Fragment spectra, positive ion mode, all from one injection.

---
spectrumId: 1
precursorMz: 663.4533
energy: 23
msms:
- {MZ: 228.961, abundance: 228}
- {MZ: 380.353, abundance: 643}
- {MZ: 381.356, abundance: 812}
- {MZ: 495.265, abundance: 1825, ion: "C30H40O4P+"}
- {MZ: 551.328, abundance: 8198, ion: "C34H48O4P+"}
- {MZ: 552.332, abundance: 334}
- {MZ: 607.391, abundance: 10000, ion: "C38H56O4P+ (loss of C4H8)"}
- {MZ: 608.395, abundance: 398}
- {MZ: 663.452, abundance: 3403, ion: "C42H64O4P+ precursor"}
[M+H]+ of C42H63O4P, probably Tris(2,4-di-tert-butylphenyl)phosphate, CC(C)(C)c1ccc(OP(=O)(Oc2ccc(C(C)(C)C)cc2C(C)(C)C)Oc2ccc(C(C)(C)C)cc2C(C)(C)C)c(C(C)(C)C)c1. Class: Organic phosphoric acids and derivatives. tR 11.3 min.
Possible structures for C42H63O4P [M+H]+ (probability): Tris(2,4-di-tert-butylphenyl)phosphate, CC(C)(C)c1ccc(OP(=O)(Oc2ccc(C(C)(C)C)cc2C(C)(C)C)Oc2ccc(C(C)(C)C)cc2C(C)(C)C)c(C(C)(C)C)c1 (78%); other (22%)

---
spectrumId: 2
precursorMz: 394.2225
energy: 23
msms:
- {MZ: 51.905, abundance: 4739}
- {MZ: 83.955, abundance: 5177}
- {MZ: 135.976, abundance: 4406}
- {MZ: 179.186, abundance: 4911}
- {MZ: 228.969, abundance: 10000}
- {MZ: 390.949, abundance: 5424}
Best ion formula, uncertain: C21H32NO6+. A better scan would help confirm this. tR 11.3 min.

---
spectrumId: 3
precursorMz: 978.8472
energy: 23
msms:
- {MZ: 102.128, abundance: 10000, ion: "C6H16N+"}
- {MZ: 107.967, abundance: 291}
- {MZ: 202.089, abundance: 454}
- {MZ: 228.959, abundance: 345}
- {MZ: 228.971, abundance: 491}
- {MZ: 538.711, abundance: 273}
Best ion formula, uncertain: C63H112NO6+. tR 11.3 min.

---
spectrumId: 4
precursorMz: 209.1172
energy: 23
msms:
- {MZ: 135.080, abundance: 7393, ion: "C9H11O+ (loss of C3H6O2)"}
- {MZ: 149.023, abundance: 171}
- {MZ: 209.117, abundance: 10000, ion: "C12H17O3+ precursor"}
Ion C12H17O3+, likely [M+H]+ of C12H16O3; structure open. tR 11.3 min.

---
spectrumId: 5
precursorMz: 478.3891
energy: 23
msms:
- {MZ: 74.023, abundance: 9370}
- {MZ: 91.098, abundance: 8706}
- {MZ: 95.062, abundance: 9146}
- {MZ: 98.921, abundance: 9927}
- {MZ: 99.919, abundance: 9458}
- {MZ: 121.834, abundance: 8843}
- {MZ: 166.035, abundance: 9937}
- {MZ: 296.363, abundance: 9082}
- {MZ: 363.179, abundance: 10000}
Best ion formula, uncertain: C29H52NO4+. A better scan would help confirm this. Much of the strong signal is not assigned to this ion. The spectrum may be mixed. tR 11.3 min.

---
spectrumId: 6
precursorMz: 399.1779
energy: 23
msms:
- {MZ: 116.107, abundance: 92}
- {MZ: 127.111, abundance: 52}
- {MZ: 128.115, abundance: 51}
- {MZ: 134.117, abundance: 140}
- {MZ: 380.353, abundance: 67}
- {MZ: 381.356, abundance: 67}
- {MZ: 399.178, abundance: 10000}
Best ion formula, uncertain: C21H28NaO6+. This ion alone may not settle the call. tR 11.3 min.

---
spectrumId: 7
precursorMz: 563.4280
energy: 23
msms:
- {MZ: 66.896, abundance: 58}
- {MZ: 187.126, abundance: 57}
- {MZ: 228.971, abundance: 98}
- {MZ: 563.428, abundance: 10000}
Best ion formula, uncertain: C32H60NaO6+. A better scan would help confirm this. tR 11.3 min.

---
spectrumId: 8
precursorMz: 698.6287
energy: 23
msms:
- {MZ: 102.128, abundance: 7173}
- {MZ: 202.089, abundance: 5322}
- {MZ: 228.963, abundance: 4221}
- {MZ: 363.830, abundance: 2554}
- {MZ: 369.123, abundance: 2629}
- {MZ: 423.172, abundance: 2192}
- {MZ: 509.457, abundance: 10000, ion: "C32H61O4+"}
- {MZ: 537.487, abundance: 5239, ion: "C34H65O4+"}
- {MZ: 575.042, abundance: 2350}
- {MZ: 611.928, abundance: 2527}
Ion formula C42H84NO6+; adduct and structure open. Class: Glycerolipids. A better scan would help confirm this. tR 11.3 min.

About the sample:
Species: Homo sapiens
Mass spectrometer: Thermo Orbitrap Exploris 240
Study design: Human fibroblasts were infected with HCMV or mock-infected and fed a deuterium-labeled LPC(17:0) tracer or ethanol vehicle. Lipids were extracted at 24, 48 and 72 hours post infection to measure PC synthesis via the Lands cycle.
Time: 48 hours post infection
Strain: HFF-hTERT fibroblasts
Treatment: HCMV infection (TB40/E-GFP)
Material: cultured fibroblast cells
Dataset: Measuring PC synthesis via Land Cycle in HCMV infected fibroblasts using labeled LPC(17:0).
